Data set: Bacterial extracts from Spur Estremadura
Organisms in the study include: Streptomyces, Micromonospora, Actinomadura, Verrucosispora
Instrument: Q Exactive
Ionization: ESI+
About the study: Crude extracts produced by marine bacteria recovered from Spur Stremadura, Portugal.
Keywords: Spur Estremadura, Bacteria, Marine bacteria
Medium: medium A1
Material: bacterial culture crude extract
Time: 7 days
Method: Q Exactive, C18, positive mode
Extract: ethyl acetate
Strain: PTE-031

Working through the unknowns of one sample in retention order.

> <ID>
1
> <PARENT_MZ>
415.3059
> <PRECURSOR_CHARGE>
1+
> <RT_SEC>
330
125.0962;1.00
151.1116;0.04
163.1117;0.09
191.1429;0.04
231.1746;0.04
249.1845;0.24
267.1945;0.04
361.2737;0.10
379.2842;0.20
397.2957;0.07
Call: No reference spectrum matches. Candidate ion formulas, none certain: C24H39N4O2+ (score 0.50, explains 93%). Neutral losses: 2 H2O to 379.2842, 3 H2O to 361.2737.

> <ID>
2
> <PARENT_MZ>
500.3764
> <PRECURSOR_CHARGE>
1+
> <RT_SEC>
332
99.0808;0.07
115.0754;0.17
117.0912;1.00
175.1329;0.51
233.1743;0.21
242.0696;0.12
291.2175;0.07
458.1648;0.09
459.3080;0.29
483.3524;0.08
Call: [M+NH4]+ of C24H50O9, probably PPG (8), CC(O)COC(C)COC(C)COC(C)COC(C)COC(C)COC(C)COC(C)CO. Class: Organooxygen compounds.
Possible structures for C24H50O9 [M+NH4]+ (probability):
PPG (8), CC(O)COC(C)COC(C)COC(C)COC(C)COC(C)COC(C)COC(C)CO, p=0.73
OCCCOCCCOCCCOCCCOCCCOCCCOCCCOCCCO, p=0.05
CC(O)COC(C)COC(C)COC(C)COCC(C)OCC(C)OCC(C)OCC(C)O, p=0.04
something else, p=0.18
Peaks:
99.0808 C6H11O+
115.0754 C6H11O2+
117.0912 C6H13O2+
175.1329 C9H19O3+
233.1743 C12H25O4+
483.3524 C24H51O9+

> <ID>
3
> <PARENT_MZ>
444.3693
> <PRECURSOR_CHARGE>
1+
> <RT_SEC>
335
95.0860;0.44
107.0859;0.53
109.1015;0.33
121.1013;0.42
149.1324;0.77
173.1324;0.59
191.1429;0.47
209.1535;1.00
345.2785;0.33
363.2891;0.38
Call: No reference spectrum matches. Candidate ion formulas, none certain: C25H50NO5+ (score 0.83, explains 100%). If C25H50NO5+: fragments: 363.2891 C23H39O3+, 345.2785 C23H37O2+, 209.1535 C13H21O2+, 191.1429 C13H19O+, 173.1324 C13H17+, 149.1324 C11H17+, 121.1013 C9H13+, 109.1015 C8H13+, 107.0859 C8H11+, 95.0860 C7H11+.

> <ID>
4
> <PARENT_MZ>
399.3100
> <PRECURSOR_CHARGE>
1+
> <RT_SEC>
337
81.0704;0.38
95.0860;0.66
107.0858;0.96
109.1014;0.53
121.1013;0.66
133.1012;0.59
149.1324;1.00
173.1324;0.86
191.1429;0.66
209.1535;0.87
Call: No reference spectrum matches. Candidate ion formulas, none certain: C23H43O5+ (score 0.80, explains 100%). Top candidate: [M+H]+ of C23H42O5. If C23H43O5+: peaks explained: 209.1535 C13H21O2+, 191.1429 C13H19O+, 173.1324 C13H17+, 149.1324 C11H17+, 133.1012 C10H13+, 121.1013 C9H13+, 109.1014 C8H13+, 107.0858 C8H11+, 95.0860 C7H11+, 81.0704 C6H9+.

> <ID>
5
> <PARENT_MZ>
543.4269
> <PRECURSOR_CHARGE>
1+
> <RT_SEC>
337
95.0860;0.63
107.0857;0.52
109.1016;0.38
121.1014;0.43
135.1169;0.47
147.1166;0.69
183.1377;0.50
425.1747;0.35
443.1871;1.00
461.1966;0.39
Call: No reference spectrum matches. No formula scored well. Low-mass fragments fit 147.1166 C11H15+, 135.1169 C10H15+, 121.1014 C9H13+, 109.1016 C8H13+, 107.0857 C8H11+, 95.0860 C7H11+.

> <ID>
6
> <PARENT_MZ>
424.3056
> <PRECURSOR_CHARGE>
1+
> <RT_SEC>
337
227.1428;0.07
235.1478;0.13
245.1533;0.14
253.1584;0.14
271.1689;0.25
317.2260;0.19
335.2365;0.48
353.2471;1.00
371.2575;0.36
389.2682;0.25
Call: [M+NH4]+ of C24H38O5; best candidate, uncertain: 7-Ketodeoxycholic acid, CC(CCC(=O)O)C1CCC2C3C(=O)CC4CC(O)CCC4(C)C3CC(O)C12C.
Possible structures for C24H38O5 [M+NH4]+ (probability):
7-Ketodeoxycholic acid, CC(CCC(=O)O)C1CCC2C3C(=O)CC4CC(O)CCC4(C)C3CC(O)C12C, p=0.66
something else, p=0.34
Peaks:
227.1428 C16H19O+
335.2365 C24H31O+
353.2471 C24H33O2+
371.2575 C24H35O3+
389.2682 C24H37O4+

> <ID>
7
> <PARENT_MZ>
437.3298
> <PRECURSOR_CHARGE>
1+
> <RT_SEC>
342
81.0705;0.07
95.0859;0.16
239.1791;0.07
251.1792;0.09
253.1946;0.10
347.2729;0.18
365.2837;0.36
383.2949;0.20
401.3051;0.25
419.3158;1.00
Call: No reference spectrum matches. No formula scored well. Low-mass fragments fit 95.0859 C7H11+, 81.0705 C6H9+.

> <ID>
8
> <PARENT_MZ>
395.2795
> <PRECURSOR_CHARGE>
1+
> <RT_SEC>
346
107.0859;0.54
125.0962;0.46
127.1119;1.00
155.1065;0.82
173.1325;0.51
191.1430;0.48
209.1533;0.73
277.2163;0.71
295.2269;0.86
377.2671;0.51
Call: Ion formula C23H39O5+; adduct and structure open. This scan alone may not settle the call.
Peaks:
107.0859 C8H11+
125.0962 C8H13O+
127.1119 C8H15O+
155.1065 C9H15O2+
173.1325 C13H17+
191.1430 C13H19O+
209.1533 C13H21O2+
277.2163 C18H29O2+
295.2269 C18H31O3+
377.2671 C23H37O4+

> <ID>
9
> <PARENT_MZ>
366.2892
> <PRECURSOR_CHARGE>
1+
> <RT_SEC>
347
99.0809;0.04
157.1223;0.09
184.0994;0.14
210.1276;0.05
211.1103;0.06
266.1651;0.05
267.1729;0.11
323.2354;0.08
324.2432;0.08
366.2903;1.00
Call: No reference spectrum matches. No formula scored well. Neutral losses: C3H6 to 324.2432. Low-mass fragments fit 99.0809 C6H11O+.

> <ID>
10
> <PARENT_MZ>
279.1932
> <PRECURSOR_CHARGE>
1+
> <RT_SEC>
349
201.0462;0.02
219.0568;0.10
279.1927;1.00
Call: Ion formula C15H28NaO3+; adduct and structure open. Another ion of the same compound would help confirm this.

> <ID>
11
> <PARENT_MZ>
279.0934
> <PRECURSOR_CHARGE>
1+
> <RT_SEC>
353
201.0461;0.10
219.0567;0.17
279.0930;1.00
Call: Ion formula C18H16OP+; adduct and structure open.

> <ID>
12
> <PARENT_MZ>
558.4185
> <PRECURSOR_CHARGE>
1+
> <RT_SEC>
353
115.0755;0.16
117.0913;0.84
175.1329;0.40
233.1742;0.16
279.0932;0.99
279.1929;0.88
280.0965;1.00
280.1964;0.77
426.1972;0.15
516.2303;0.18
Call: Ion formula C27H60NO10+; adduct and structure open.

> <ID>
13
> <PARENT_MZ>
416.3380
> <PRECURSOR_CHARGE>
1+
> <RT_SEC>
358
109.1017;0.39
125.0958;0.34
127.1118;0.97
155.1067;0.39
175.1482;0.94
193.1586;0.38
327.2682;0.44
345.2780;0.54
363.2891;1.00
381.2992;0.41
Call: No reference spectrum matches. Candidate ion formulas, none certain: C23H46NO5+ (score 0.78, explains 96%). If C23H46NO5+: assigned ions: 381.2992 C23H41O4+, 363.2891 C23H39O3+, 345.2780 C23H37O2+, 327.2682 C23H35O+, 193.1586 C13H21O+, 175.1482 C13H19+, 155.1067 C9H15O2+, 127.1118 C8H15O+, 125.0958 C8H13O+, 109.1017 C8H13+. Neutral losses: H2O + NH3 to 381.2992.

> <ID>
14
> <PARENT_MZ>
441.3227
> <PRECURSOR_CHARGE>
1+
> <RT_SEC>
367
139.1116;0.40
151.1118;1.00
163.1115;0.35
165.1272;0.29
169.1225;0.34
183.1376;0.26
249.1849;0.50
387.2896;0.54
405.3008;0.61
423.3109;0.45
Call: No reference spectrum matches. No formula scored well. Neutral losses: H2O to 423.3109, 2 H2O to 405.3008, 3 H2O to 387.2896.

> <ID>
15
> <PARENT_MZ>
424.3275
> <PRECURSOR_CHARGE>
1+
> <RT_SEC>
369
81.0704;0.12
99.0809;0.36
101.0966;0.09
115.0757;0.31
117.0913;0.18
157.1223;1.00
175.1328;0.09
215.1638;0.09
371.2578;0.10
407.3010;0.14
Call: [M+NH4]+ of C21H42O7; best candidate, uncertain: C=CCOCC(C)OCC(C)OCC(C)OCC(C)OCC(C)OCC(C)O. Class: Organooxygen compounds.
Possible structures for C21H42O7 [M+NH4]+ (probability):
C=CCOCC(C)OCC(C)OCC(C)OCC(C)OCC(C)OCC(C)O, p=0.62
something else, p=0.38
Peaks:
81.0704 C6H9+
99.0809 C6H11O+
101.0966 C6H13O+
115.0757 C6H11O2+
117.0913 C6H13O2+
157.1223 C9H17O2+
175.1328 C9H19O3+
215.1638 C12H23O3+
407.3010 C21H43O7+
